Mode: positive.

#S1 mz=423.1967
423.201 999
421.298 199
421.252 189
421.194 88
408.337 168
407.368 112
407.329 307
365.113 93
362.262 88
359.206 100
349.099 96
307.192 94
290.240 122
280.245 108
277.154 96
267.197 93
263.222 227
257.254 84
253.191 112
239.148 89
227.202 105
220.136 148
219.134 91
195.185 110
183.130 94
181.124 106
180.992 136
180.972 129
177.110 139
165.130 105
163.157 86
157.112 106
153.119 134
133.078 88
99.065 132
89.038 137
Best ion formula, uncertain: C20H32NaO8+. This ion alone may not settle the call. tR 379 s.

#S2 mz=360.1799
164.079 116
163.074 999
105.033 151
Tentatively Di(propylene glycol) dibenzoate, CC(COCC(C)OC(=O)c1ccccc1)OC(=O)c1ccccc1 (C20H22O5, [M+NH4]+). tR 367 s.
Fragment ions: m/z 105.033 C7H5O+; m/z 163.074 C10H11O2+
Ranked candidates for C20H22O5 [M+NH4]+: Di(propylene glycol) dibenzoate, CC(COCC(C)OC(=O)c1ccccc1)OC(=O)c1ccccc1 63%; 2-(2-benzoyloxypropoxy)propyl benzoate, CC(COC(=O)c1ccccc1)OCC(C)OC(=O)c1ccccc1 14%; 2-(1-benzoyloxypropan-2-yloxy)propyl benzoate, CC(COC(=O)c1ccccc1)OC(C)COC(=O)c1ccccc1 6%; 3-(3-benzoyloxypropoxy)propyl benzoate, O=C(OCCCOCCCOC(=O)c1ccccc1)c1ccccc1 4%; not listed 13%

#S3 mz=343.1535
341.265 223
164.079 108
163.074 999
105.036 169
Likely Di(propylene glycol) dibenzoate, CC(COCC(C)OC(=O)c1ccccc1)OC(=O)c1ccccc1 or a close isomer (C20H22O5, [M+H]+). This scan alone may not settle the call. tR 374 s.
Fragment ions: m/z 163.074 C10H11O2+
Ranked candidates for C20H22O5 [M+H]+: Di(propylene glycol) dibenzoate, CC(COCC(C)OC(=O)c1ccccc1)OC(=O)c1ccccc1 35%; 3-(3-benzoyloxypropoxy)propyl benzoate, O=C(OCCCOCCCOC(=O)c1ccccc1)c1ccccc1 4%; 2-(2-benzoyloxypropoxy)propyl benzoate, CC(COC(=O)c1ccccc1)OCC(C)OC(=O)c1ccccc1 3%; not listed 58%

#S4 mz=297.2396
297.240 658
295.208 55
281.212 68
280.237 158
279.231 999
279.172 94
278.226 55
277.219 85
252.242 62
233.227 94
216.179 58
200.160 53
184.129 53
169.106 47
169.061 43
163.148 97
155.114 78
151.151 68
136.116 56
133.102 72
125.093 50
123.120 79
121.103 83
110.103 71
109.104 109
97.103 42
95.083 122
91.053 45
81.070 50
Best ion formula, uncertain: C18H33O3+. tR 378 s.
Fragment ions: m/z 81.070 C6H9+; m/z 91.053 C7H7+; m/z 97.103 C7H13+; m/z 121.103 C9H13+; m/z 133.102 C10H13+; m/z 163.148 C12H19+; m/z 233.227 C17H29+ (CH2O2 + H2O lost); m/z 279.231 C18H31O2+ (H2O lost); m/z 281.212 C17H29O3+ (CH4 lost); m/z 297.240 C18H33O3+ precursor

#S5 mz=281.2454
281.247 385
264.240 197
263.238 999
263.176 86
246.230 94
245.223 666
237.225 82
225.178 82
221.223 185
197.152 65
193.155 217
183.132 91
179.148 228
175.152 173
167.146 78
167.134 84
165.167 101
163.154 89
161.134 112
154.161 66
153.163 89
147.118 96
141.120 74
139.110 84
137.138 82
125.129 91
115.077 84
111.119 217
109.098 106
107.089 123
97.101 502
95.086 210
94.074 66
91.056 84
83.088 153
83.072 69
Composition C18H33O2+; not identified further. tR 367 s.

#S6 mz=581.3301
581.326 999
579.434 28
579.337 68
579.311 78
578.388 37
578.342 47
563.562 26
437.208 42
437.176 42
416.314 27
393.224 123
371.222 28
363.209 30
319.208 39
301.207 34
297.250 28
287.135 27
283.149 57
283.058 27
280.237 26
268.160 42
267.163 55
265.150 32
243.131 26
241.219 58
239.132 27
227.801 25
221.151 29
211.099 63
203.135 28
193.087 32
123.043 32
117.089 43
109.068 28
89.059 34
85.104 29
Best ion formula, uncertain: C29H50NaO10+. tR 381 s.
Fragment ions: m/z 89.059 C4H9O2+; m/z 117.089 C6H13O2+; m/z 193.087 C11H13O3+; m/z 211.099 C11H15O4+; m/z 221.151 C12H22NaO2+; m/z 241.219 C15H29O2+; m/z 287.135 C10H23O9+; m/z 319.208 C23H27O+; m/z 371.222 C21H32NaO4+; m/z 437.176 C20H30NaO9+; m/z 581.326 C29H50NaO10+ precursor

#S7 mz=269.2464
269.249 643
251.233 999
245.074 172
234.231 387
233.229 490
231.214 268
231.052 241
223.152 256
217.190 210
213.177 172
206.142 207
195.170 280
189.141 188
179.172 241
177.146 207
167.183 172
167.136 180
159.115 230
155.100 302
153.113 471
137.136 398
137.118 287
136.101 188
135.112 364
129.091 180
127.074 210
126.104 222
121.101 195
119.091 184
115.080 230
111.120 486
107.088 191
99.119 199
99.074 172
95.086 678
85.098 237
Best ion formula, uncertain: C17H33O2+. Some main peaks are unassigned, so the spectrum may be mixed. tR 371 s.

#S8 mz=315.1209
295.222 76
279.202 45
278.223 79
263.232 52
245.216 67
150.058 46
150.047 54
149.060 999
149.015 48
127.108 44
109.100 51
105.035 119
Best ion formula, uncertain: C18H19O5+. tR 363 s.
Fragment ions: m/z 105.035 C7H5O+; m/z 109.100 C8H13+; m/z 149.060 C9H9O2+
Ranked candidates for C18H18O5 [M+H]+: Diethylene glycol dibenzoate, O=C(OCCOCCOC(=O)c1ccccc1)c1ccccc1 40%; not listed 60%

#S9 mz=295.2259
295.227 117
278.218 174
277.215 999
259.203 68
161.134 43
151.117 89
Likely formula C18H30O3 ([M+H]+, ion C18H31O3+). tR 367 s.
Fragment ions: m/z 161.134 C12H17+; m/z 277.215 C18H29O2+ (H2O lost); m/z 295.227 C18H31O3+ precursor

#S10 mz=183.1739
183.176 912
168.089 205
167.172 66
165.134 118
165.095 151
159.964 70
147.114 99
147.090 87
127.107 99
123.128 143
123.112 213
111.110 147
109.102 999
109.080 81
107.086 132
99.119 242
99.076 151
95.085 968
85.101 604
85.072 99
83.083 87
Likely formula C12H22O ([M+H]+, ion C12H23O+). tR 375 s.
Fragment ions: m/z 85.101 C6H13+ (C6H10O lost); m/z 95.085 C7H11+ (C5H12O lost); m/z 109.102 C8H13+ (C4H10O lost); m/z 183.176 C12H23O+ precursor

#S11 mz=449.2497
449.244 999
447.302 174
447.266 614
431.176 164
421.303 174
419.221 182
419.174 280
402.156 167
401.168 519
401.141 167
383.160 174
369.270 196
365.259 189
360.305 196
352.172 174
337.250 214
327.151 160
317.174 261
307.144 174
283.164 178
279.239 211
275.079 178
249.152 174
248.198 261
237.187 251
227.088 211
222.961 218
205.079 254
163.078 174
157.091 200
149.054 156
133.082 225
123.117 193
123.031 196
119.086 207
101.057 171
Fragments with one fitting formula: 123.117 C9H15+, 119.086 C9H11+. tR 362 s.

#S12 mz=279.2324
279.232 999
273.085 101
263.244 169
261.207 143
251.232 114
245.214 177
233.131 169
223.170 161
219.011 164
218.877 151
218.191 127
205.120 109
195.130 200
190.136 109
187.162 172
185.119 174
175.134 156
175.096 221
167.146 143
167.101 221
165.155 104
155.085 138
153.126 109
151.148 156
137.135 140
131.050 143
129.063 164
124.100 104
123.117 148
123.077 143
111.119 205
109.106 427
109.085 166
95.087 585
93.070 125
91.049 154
Composition C18H31O2+; not identified further. This scan alone may not settle the call. Some main peaks are unassigned, so the spectrum may be mixed. tR 357 s.

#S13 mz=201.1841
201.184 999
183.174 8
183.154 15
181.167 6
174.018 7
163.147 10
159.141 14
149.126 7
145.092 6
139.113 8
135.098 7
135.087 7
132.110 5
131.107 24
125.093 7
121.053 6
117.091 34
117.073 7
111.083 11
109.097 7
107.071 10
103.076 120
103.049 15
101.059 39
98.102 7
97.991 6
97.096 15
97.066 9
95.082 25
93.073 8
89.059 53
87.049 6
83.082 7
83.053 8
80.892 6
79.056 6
Likely Dodecanoic acid, CCCCCCCCCCCC(=O)O or a close isomer (C12H24O2, [M+H]+). tR 376 s.
Fragment ions: m/z 97.066 C6H9O+; m/z 101.059 C5H9O2+; m/z 103.076 C5H11O2+ (C7H14 lost); m/z 117.091 C6H13O2+ (C6H12 lost); m/z 131.107 C7H15O2+ (C5H10 lost); m/z 139.113 C9H15O+ (C3H10O lost); m/z 183.174 C12H23O+ (H2O lost); m/z 201.184 C12H25O2+ precursor
Ranked candidates for C12H24O2 [M+H]+: Dodecanoic acid, CCCCCCCCCCCC(=O)O 73%; not listed 27%

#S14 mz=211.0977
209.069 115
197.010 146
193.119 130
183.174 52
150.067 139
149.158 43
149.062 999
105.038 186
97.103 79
Composition C11H15O4+; not identified further. This scan alone may not settle the call. Some main peaks are unassigned, so the spectrum may be mixed. tR 356 s.

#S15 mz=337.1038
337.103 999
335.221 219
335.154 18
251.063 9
Best ion formula, uncertain: C18H18NaO5+. This ion alone may not settle the call. tR 364 s.

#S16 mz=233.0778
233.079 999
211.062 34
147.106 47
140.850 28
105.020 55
Best ion formula, uncertain: C11H14NaO4+. This ion alone may not settle the call. tR 373 s.

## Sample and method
Sample origin: Homo sapiens
Instrument: maXis
Sample metadata: clinical group: deceased; material: skin swab; treatment: decomposition of donor body outdoors; method: reverse phase C18, positive ESI, maXis II; extract: 80% methanol
Study: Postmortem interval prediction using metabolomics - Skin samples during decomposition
